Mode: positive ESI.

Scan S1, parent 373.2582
mass=85.0284;height=54 <C4H5O2+>
mass=95.0853;height=43 <C7H11+>
mass=101.0595;height=89 <C5H9O2+>
mass=109.1009;height=36 <C8H13+>
mass=111.0438;height=100 <C6H7O2+>
mass=129.0544;height=76 <C6H9O3+>
mass=147.0649;height=46 <C6H11O4+>
mass=191.1790;height=48 <C14H23+>
mass=209.1896;height=51 <C14H25O+>
mass=227.2000;height=43 <C14H27O2+>
Best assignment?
Ion C20H37O6+, likely [M+H]+ of C20H36O6; structure open. Confidence 0.81. Retention 605 s.

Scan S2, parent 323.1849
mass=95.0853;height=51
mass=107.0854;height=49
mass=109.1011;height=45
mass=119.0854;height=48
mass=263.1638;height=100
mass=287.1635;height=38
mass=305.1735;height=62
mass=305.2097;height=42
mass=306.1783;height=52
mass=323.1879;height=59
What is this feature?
Neutral losses: H2O to 305.1735, 2 H2O to 287.1635, C2H4O2 to 263.1638. By mass alone: 119.0854 C9H11+, 109.1011 C8H13+, 107.0854 C8H11+, 95.0853 C7H11+. No confident formula. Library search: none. Retention 517 s.

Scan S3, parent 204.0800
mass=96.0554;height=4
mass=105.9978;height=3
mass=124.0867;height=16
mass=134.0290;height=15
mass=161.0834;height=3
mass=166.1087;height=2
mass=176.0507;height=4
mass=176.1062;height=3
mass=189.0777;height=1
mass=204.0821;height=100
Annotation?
By mass alone: 124.0867 C6H10N3+, 96.0554 C4H6N3+. No confident formula. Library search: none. Retention 379 s.

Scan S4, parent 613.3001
mass=91.0542;height=67 <C7H7+>
mass=93.0698;height=72 <C7H9+>
mass=95.0852;height=66 <C7H11+>
mass=115.0752;height=82 <C6H11O2+>
mass=129.0696;height=64 <C10H9+>
mass=131.0852;height=80 <C10H11+>
mass=143.0852;height=92 <C11H11+>
mass=149.0959;height=65 <C10H13O+>
mass=535.2687;height=80 <C32H39O7+ (C2H6O3 lost)>
mass=595.2839;height=100
Annotation?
Ion C34H45O10+, likely [M+H]+ of C34H44O10; structure open. Confidence 0.84. Retention 574 s.

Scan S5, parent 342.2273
mass=214.1797;height=100 <C12H24NO2+>
mass=226.1434;height=15 <C12H20NO3+>
mass=261.1477;height=11 <C16H21O3+ (C2H11NO2 lost)>
mass=261.1841;height=14 <C17H25O2+ (CH7NO3 lost)>
mass=279.1580;height=14 <C16H23O4+ (C2H9NO lost)>
mass=289.1423;height=13
mass=289.1788;height=20 <C18H25O3+ (2 H2O + NH3 lost)>
mass=307.1527;height=25
mass=307.1888;height=24 <C18H27O4+ (H2O + NH3 lost)>
mass=325.1633;height=15
What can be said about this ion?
Best ion formula, uncertain: C18H32NO5+. Confidence 0.82. Retention 436 s.

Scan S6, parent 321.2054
mass=81.0698;height=49 <C6H9+>
mass=105.0697;height=50 <C8H9+>
mass=107.0853;height=74 <C8H11+>
mass=109.1010;height=56 <C8H13+>
mass=119.0852;height=54 <C9H11+>
mass=121.1009;height=89
mass=125.0958;height=54 <C8H13O+>
mass=147.1164;height=50 <C11H15+>
mass=303.1940;height=64 <C19H27O3+ (H2O lost)>
mass=321.2038;height=100 <C19H29O4+ (precursor)>
Annotation?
The ion is C19H29O4+. A better scan would help confirm this. Confidence 0.96. Retention 537 s.

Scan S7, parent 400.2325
mass=107.0853;height=35 <C8H11+>
mass=119.0853;height=34 <C9H11+>
mass=204.1745;height=36 <C14H22N+>
mass=301.1789;height=61 <C19H25O3+ (CH9NO4 lost)>
mass=319.1527;height=45 <C18H23O5+ (C2H11NO2 lost)>
mass=319.1896;height=56 <C19H27O4+ (CH7NO3 lost)>
mass=329.1735;height=48 <C20H25O4+ (H9NO3 lost)>
mass=347.1844;height=100 <C20H27O5+ (2 H2O + NH3 lost)>
mass=365.1576;height=69
mass=365.1956;height=80 <C20H29O6+ (H2O + NH3 lost)>
Identity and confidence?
Best ion formula, uncertain: C20H34NO7+. Confidence 0.84. Retention 409 s.

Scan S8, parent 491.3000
mass=81.0699;height=18 <C6H9+>
mass=95.0854;height=27 <C7H11+>
mass=107.0853;height=24 <C8H11+>
mass=109.1012;height=21 <C8H13+>
mass=119.0853;height=16 <C9H11+>
mass=121.1009;height=18
mass=133.1008;height=16
mass=135.1167;height=15 <C10H15+>
mass=147.1165;height=15 <C11H15+>
mass=491.3013;height=100 <C28H43O7+ (precursor)>
Identity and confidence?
Ion C28H43O7+, likely [M+H]+ of C28H42O7; structure open. Confidence 0.72. Retention 582 s.
Structure candidates for C28H42O7 [M+H]+, most likely first: 0.20 Hemibrevetoxin B, C=CC=CCCC1OC2CCC3(C)OC4C(O)CC(CC(=C)C=O)OC4CC3OC2CCC1(C)O; 0.80 none of these

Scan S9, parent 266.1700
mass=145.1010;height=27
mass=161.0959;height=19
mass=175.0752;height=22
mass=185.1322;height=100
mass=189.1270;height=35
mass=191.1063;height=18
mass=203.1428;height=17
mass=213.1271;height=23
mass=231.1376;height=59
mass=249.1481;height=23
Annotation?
No confident formula. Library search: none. Retention 477 s.

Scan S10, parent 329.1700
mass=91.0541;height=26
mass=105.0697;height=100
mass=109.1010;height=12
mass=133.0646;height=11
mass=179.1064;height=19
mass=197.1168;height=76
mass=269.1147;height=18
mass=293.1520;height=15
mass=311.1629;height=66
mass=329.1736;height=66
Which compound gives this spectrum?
By mass alone: 109.1010 C8H13+, 105.0697 C8H9+, 91.0541 C7H7+. No confident formula. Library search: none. Retention 459 s.

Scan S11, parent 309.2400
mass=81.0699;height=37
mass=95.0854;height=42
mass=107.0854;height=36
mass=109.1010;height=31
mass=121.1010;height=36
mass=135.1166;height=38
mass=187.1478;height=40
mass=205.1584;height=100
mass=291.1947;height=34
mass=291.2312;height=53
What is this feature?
By mass alone: 109.1010 C8H13+, 107.0854 C8H11+, 95.0854 C7H11+, 81.0699 C6H9+. No confident formula. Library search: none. Retention 487 s.

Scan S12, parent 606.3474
mass=97.1010;height=27 <C7H13+>
mass=125.0959;height=39 <C8H13O+>
mass=189.1118;height=48 <C9H17O4+>
mass=213.1115;height=43 <C11H17O4+>
mass=227.1274;height=100 <C12H19O4+>
mass=383.2064;height=39 <C20H31O7+>
mass=397.2211;height=31 <C21H33O7+>
mass=401.2154;height=54 <C20H33O8+>
mass=415.2314;height=30 <C21H35O8+>
mass=553.2992;height=29 <C29H45O10+ (2 H2O + NH3 lost)>
Annotation?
Best ion formula, uncertain: C29H52NO12+. Retention 564 s.

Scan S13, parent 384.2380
mass=107.0855;height=21 <C8H11+>
mass=125.0957;height=22 <C8H13O+>
mass=151.0753;height=25 <C9H11O2+>
mass=177.0907;height=23 <C11H13O2+>
mass=285.1854;height=24 <C19H25O2+ (CH9NO4 lost)>
mass=303.1959;height=29 <C19H27O3+ (CH7NO3 lost)>
mass=313.1804;height=25 <C20H25O3+ (H9NO3 lost)>
mass=331.1913;height=52
mass=349.1637;height=29
mass=349.2024;height=100
Best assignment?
Ion C20H34NO6+, likely [M+NH4]+ of C20H30O6; structure open. Confidence 0.95. Retention 454 s.

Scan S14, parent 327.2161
mass=81.0699;height=18 <C6H9+>
mass=83.0491;height=25 <C5H7O+>
mass=95.0854;height=18 <C7H11+>
mass=101.0595;height=81 <C5H9O2+>
mass=107.0853;height=18 <C8H11+>
mass=111.0439;height=100 <C6H7O2+>
mass=129.0543;height=57 <C6H9O3+>
mass=147.0649;height=28 <C6H11O4+>
mass=163.1478;height=43 <C12H19+>
mass=181.1583;height=27 <C12H21O+>
Annotation?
Best ion formula, uncertain: C18H31O5+. Confidence 0.85. Retention 573 s.

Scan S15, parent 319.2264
mass=107.0854;height=64 <C8H11+>
mass=119.0853;height=64 <C9H11+>
mass=145.1010;height=69
mass=149.0959;height=76 <C10H13O+>
mass=171.1165;height=57 <C13H15+>
mass=197.1321;height=58
mass=215.1429;height=98 <C15H19O+>
mass=283.2049;height=71 <C20H27O+ (2 H2O lost)>
mass=301.1422;height=58
mass=301.1790;height=100
Which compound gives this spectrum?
The ion is C20H31O3+. Confidence 1.00. Retention 471 s.

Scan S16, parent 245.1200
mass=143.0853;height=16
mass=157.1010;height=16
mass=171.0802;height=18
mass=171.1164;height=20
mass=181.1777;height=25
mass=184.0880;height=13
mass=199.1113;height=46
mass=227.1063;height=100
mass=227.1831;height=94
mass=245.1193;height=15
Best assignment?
No confident formula. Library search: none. Retention 439 s.

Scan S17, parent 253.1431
mass=119.0852;height=26 <C9H11+>
mass=133.1009;height=26
mass=147.1166;height=36 <C11H15+>
mass=175.1114;height=27 <C12H15O+ (C2H6O3 lost)>
mass=189.1269;height=28 <C13H17O+ (CH2O2 + H2O lost)>
mass=207.1374;height=50 <C13H19O2+ (CH2O2 lost)>
mass=217.1224;height=30 <C14H17O2+ (2 H2O lost)>
mass=235.1320;height=65 <C14H19O3+ (H2O lost)>
mass=235.1683;height=41
mass=253.1423;height=100 <C14H21O4+ (precursor)>
Which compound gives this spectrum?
Ion C14H21O4+, likely [M+H]+ of C14H20O4; structure open. Confidence 0.76. Retention 432 s.
Structure candidates for C14H20O4 [M+H]+, most likely first: 0.18 CC1CCC2CC(=O)OC3OC4(C)CCC1C23O4; 0.82 none of these

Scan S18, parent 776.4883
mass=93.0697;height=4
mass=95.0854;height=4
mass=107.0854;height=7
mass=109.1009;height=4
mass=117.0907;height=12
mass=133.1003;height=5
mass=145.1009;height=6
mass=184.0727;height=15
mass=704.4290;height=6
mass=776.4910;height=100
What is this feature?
By mass alone: 117.0907 C6H13O2+, 109.1009 C8H13+, 107.0854 C8H11+, 95.0854 C7H11+, 93.0697 C7H9+. No confident formula. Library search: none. Retention 583 s.

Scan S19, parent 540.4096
mass=81.0699;height=23 <C6H9+>
mass=93.0698;height=14 <C7H9+>
mass=95.0853;height=15 <C7H11+>
mass=99.0803;height=38 <C6H11O+>
mass=107.0854;height=15 <C8H11+>
mass=109.1010;height=17 <C8H13+>
mass=115.0752;height=33 <C6H11O2+>
mass=117.0909;height=18 <C6H13O2+>
mass=121.1011;height=15
mass=157.1220;height=100 <C9H17O2+>
Annotation?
Ion C27H58NO9+, likely [M+NH4]+ of C27H54O9; structure open. A better scan would help confirm this. Confidence 0.86. Retention 600 s.
Structure candidates for C27H54O9 [M+NH4]+, most likely first: 0.10 C=CCOCC(C)OCC(C)OCC(C)OCC(C)OCC(C)OCC(C)OCC(C)OCC(C)O (in silico); 0.90 none of these

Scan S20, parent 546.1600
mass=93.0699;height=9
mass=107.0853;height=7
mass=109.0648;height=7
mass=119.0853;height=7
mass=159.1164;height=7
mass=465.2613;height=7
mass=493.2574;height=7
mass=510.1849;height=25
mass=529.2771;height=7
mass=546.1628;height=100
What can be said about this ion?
By mass alone: 159.1164 C12H15+, 119.0853 C9H11+, 109.0648 C7H9O+, 107.0853 C8H11+, 93.0699 C7H9+. No confident formula. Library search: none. Retention 497 s.

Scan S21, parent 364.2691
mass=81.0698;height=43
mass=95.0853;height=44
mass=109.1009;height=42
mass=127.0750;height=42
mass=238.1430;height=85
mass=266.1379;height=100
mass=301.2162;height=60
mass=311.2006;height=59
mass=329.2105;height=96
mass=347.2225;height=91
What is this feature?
The ion is C18H38NO6+. A better scan would help confirm this. Retention 588 s.

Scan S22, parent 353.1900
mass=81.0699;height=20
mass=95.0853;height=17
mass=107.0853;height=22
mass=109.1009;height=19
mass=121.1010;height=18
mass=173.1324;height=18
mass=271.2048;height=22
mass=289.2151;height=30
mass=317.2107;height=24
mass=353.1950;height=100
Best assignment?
By mass alone: 173.1324 C13H17+, 109.1009 C8H13+, 107.0853 C8H11+, 95.0853 C7H11+, 81.0699 C6H9+. No confident formula. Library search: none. Retention 549 s.

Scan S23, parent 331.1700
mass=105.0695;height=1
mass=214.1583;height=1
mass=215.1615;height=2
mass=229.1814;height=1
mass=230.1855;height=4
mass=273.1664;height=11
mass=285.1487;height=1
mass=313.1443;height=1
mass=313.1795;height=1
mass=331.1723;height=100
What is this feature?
By mass alone: 105.0695 C8H9+. No confident formula. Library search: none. Retention 362 s.

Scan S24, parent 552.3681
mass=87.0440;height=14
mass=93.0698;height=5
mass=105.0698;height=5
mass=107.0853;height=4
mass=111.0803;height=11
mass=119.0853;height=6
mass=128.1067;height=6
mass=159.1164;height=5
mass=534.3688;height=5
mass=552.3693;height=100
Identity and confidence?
Formula candidates: C34H50NO5+, score 0.73. If C34H50NO5+: fragments: 159.1164 C12H15+, 128.1067 C7H14NO+, 119.0853 C9H11+, 111.0803 C7H11O+, 107.0853 C8H11+, 105.0698 C8H9+, 93.0698 C7H9+, 87.0440 C4H7O2+. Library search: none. Retention 429 s.

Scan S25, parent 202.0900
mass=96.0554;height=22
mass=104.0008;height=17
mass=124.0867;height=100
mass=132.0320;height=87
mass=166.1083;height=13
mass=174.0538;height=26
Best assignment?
By mass alone: 124.0867 C6H10N3+. No confident formula. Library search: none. Retention 375 s.

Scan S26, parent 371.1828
mass=81.0697;height=14 <C6H9+>
mass=95.0854;height=16 <C7H11+>
mass=107.0856;height=14 <C8H11+>
mass=109.1010;height=15 <C8H13+>
mass=119.0852;height=13 <C9H11+>
mass=165.0545;height=32 <C9H9O3+>
mass=327.1931;height=14 <C19H28NaO3+ (CO2 lost)>
mass=353.1724;height=13 <C20H26NaO4+ (H2O lost)>
mass=353.2116;height=14
mass=371.1819;height=100 <C20H28NaO5+ (precursor)>
Annotation?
Ion C20H28NaO5+, likely [M+Na]+ of C20H28O5; structure open. Another ion of the same compound would help confirm this. Confidence 0.73. Retention 564 s.

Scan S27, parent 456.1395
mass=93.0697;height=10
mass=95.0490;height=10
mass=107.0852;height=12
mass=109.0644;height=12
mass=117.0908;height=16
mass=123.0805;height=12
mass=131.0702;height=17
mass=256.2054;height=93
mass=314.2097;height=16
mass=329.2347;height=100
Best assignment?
By mass alone: 131.0702 C6H11O3+, 123.0805 C8H11O+, 117.0908 C6H13O2+, 109.0644 C7H9O+, 107.0852 C8H11+, 95.0490 C6H7O+, 93.0697 C7H9+. No confident formula. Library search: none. Retention 449 s.

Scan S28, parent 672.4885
mass=87.0440;height=4 <C4H7O2+>
mass=95.0855;height=4
mass=97.0646;height=21 <C6H9O+>
mass=99.0805;height=6 <C6H11O+>
mass=115.0751;height=100 <C6H11O2+>
mass=117.0907;height=58 <C6H13O2+>
mass=175.1325;height=23 <C9H19O3+>
mass=233.1741;height=8 <C12H25O4+>
mass=447.3478;height=3
mass=496.3632;height=5
What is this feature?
Ion C33H70NO12+, likely [M+NH4]+ of C33H66O12; structure open. Confidence 0.84. Retention 583 s.
Structure candidates for C33H66O12 [M+NH4]+, most likely first: 0.13 CC(O)COC(C)COC(C)COC(C)COC(C)COC(C)COC(C)COC(C)COC(C)COC(C)COCC1CO1 (in silico); 0.87 none of these

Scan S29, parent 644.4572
mass=87.0440;height=100 <C4H7O2+>
mass=93.0697;height=5 <C7H9+>
mass=95.0854;height=5 <C7H11+>
mass=99.0803;height=5 <C6H11O+>
mass=102.0549;height=13
mass=115.0752;height=12 <C6H11O2+>
mass=117.0908;height=62 <C6H13O2+>
mass=131.0700;height=11 <C6H11O3+>
mass=175.1326;height=27 <C9H19O3+>
mass=233.1741;height=10 <C12H25O4+>
What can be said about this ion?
Ion C31H66NO12+, likely [M+NH4]+ of C31H62O12; structure open. Confidence 0.85. Retention 595 s.

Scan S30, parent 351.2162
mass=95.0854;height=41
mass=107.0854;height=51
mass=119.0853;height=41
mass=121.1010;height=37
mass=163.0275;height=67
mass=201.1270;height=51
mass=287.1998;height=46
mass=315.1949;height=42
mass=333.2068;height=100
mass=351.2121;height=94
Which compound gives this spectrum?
Neutral losses: 2 H2O to 315.1949, CH2O2 + H2O to 287.1998. By mass alone: 119.0853 C9H11+, 107.0854 C8H11+, 95.0854 C7H11+. No confident formula. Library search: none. Retention 546 s.
